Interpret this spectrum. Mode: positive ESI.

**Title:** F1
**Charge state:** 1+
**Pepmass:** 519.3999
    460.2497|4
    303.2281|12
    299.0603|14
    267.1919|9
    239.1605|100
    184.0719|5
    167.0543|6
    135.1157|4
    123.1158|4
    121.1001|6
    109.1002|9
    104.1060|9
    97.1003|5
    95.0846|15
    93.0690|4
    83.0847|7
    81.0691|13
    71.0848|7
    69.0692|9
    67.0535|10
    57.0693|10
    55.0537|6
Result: Likely siloxane background ion. A better scan would help confirm this. Retention 14.7 min.

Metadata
Organism or sample type: Homo sapiens
Acquired on: Orbitrap Fusion Lumos
Group: suite 1 material B
Material: plasma (NIST RM 8231 suite)
Method: C18 HSS T3, positive mode
Extract: cold ethanol protein precipitation
Study: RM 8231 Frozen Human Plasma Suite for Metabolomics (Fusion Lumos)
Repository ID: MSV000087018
